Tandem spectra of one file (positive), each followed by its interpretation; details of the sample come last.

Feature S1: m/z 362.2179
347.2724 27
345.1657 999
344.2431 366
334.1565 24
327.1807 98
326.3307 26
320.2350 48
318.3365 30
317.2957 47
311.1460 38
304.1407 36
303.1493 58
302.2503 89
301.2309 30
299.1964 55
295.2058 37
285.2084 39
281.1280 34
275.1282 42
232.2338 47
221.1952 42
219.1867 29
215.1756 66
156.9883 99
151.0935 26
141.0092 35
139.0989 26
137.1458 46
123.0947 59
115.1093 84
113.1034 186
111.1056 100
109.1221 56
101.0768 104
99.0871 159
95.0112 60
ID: Ion formula probably C17H32NO7+. This scan alone may not settle the call. Observed at 564 s.

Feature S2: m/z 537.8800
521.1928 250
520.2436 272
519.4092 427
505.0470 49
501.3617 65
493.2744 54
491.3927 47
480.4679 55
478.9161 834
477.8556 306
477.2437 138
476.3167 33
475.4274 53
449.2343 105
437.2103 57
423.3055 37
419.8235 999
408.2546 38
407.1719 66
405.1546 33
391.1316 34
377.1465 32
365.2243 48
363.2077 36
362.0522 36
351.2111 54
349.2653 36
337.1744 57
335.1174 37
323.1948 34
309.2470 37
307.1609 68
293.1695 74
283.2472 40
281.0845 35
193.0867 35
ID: Likely inorganic or metal-containing ion. This scan alone may not settle the call. Confidence 0.78. Observed at 566 s.

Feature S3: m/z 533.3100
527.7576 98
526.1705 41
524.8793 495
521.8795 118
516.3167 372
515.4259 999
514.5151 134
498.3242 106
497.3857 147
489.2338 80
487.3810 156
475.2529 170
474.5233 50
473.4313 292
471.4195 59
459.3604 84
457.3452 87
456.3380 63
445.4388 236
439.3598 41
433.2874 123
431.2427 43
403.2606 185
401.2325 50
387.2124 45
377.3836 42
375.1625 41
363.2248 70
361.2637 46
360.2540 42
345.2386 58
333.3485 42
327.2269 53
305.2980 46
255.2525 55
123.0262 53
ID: Ion formula probably C30H45O8+. This scan alone may not settle the call. Observed at 568 s.

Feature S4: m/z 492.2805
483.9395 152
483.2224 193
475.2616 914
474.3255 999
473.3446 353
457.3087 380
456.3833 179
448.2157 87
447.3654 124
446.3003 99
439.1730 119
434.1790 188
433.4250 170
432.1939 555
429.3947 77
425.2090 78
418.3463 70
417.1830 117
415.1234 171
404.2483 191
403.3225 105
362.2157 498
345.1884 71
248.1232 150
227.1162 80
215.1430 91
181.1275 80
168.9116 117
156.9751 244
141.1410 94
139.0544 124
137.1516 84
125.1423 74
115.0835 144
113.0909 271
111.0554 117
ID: Fragments with one fitting formula: 139.0544 C11H7+, 111.0554 C5H7N2O+. Observed at 572 s.

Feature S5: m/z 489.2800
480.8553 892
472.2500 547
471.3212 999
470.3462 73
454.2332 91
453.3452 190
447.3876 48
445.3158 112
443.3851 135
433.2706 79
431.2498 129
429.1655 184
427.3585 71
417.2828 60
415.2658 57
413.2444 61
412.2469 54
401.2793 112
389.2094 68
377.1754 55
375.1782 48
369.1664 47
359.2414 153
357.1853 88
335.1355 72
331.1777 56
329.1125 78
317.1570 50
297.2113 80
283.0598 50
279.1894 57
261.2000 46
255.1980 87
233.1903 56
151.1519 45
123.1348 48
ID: Ion formula probably C26H42NaO7+. This scan alone may not settle the call. Observed at 573 s.

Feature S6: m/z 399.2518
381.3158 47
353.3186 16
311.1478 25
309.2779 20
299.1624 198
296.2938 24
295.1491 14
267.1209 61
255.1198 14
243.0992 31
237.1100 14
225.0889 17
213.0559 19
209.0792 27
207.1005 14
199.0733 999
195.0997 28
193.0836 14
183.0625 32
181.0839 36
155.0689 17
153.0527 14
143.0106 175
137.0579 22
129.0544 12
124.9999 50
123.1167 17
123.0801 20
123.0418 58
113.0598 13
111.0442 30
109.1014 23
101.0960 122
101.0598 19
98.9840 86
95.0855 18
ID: [M+H]+ of C18H39O7P, probably Tri(butoxyethyl)phosphate, CCCCOCCOP(=O)(OCCOCCCC)OCCOCCCC. Confidence 0.90. Observed at 581 s.
Peaks:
  299.1624 C12H28O6P+ (piece *OP(=O)(OCCOCCCC)OCCOCCCC)
  199.0733 C6H16O5P+
  143.0106 C2H8O5P+
  124.9999 C2H6O4P+
  101.0960 C6H13O+ (piece *CCOCCCC)
  98.9840 H4O4P+
Structure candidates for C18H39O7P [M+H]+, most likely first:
  Tri(butoxyethyl)phosphate, CCCCOCCOP(=O)(OCCOCCCC)OCCOCCCC: 0.90
  not listed: 0.10

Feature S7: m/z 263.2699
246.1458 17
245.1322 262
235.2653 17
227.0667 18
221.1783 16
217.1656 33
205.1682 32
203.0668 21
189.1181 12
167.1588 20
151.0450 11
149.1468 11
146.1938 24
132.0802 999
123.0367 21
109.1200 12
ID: Ion formula probably C14H35N2O2+. This scan alone may not settle the call. Observed at 600 s.

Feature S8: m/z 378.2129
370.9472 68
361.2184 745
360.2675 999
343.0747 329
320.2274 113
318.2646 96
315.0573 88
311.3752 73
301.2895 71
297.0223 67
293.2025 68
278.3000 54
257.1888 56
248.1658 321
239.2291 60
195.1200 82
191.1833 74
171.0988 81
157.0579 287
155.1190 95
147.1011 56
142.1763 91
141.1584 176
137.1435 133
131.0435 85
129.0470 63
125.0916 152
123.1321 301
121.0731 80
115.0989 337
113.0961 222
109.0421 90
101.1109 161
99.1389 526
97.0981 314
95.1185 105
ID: Ion formula probably C17H32NO8+. This scan alone may not settle the call. Observed at 607 s.

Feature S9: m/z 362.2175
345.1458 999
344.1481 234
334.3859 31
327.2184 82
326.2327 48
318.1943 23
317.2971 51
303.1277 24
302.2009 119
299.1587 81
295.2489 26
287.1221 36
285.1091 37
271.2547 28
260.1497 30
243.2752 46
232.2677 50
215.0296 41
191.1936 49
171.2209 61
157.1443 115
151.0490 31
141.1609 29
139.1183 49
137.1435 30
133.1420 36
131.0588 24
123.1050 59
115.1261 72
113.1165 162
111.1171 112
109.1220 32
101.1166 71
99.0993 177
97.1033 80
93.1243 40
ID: Ion formula probably C17H32NO7+. This scan alone may not settle the call. Observed at 608 s.

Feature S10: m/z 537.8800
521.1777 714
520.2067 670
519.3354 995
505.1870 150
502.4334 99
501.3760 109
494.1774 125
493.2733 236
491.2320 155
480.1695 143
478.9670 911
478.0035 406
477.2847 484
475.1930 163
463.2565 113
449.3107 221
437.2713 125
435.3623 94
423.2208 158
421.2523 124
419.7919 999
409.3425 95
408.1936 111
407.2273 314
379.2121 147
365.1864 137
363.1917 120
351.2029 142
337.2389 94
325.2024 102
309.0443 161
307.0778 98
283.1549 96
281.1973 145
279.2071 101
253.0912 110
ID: Likely inorganic or metal-containing ion. This scan alone may not settle the call. Confidence 0.78. Observed at 616 s.

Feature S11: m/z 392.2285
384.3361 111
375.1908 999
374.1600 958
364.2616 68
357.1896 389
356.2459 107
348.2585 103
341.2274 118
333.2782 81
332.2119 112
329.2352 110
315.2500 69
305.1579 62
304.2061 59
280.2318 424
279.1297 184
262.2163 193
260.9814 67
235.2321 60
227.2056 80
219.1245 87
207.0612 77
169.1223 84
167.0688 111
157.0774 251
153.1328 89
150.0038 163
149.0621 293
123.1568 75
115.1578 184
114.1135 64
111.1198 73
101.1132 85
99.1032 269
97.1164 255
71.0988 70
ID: Ion formula probably C18H34NO8+. This scan alone may not settle the call. Observed at 627 s.

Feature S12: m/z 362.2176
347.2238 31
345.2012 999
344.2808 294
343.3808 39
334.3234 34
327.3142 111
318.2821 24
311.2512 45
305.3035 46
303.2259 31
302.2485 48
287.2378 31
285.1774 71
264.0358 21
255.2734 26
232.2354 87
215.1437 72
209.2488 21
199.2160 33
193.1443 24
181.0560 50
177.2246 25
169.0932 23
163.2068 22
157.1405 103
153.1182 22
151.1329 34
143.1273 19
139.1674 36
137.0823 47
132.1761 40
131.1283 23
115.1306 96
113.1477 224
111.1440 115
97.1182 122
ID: Ion formula probably C17H32NO7+. This scan alone may not settle the call. Observed at 630 s.

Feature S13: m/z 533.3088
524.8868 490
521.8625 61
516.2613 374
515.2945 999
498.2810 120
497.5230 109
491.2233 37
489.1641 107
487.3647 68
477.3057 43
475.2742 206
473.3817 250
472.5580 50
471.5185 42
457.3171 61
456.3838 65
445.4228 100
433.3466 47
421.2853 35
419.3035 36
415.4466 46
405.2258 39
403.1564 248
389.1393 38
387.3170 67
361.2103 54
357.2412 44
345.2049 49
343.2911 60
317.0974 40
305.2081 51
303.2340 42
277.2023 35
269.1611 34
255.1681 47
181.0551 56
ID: Ion formula probably C30H45O8+. This scan alone may not settle the call. Observed at 637 s.

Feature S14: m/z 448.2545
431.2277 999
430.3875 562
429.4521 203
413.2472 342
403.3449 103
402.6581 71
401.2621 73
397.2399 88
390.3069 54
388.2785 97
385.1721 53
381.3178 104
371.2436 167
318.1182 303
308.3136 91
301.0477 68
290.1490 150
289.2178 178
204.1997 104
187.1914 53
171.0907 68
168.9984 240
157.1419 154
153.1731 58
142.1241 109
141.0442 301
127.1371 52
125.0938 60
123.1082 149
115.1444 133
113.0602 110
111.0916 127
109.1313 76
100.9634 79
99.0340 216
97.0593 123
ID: Losses from the precursor: NH3 to 431.2277. Fragments with one fitting formula: 113.0602 C6H9O2+, 111.0916 C6H11N2+. Observed at 638 s.

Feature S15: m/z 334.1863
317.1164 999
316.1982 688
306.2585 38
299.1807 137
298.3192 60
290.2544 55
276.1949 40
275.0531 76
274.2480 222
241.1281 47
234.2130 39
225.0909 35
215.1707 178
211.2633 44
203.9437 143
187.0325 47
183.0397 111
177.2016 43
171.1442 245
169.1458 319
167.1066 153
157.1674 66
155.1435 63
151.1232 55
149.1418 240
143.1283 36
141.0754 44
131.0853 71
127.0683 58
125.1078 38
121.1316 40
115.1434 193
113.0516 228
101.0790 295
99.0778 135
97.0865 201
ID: Fragments with one fitting formula: 155.1435 C10H19O+, 151.1232 C9H15N2+, 131.0853 C10H11+. Observed at 642 s.

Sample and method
Mass spectrometer: LTQ Velos ETD
This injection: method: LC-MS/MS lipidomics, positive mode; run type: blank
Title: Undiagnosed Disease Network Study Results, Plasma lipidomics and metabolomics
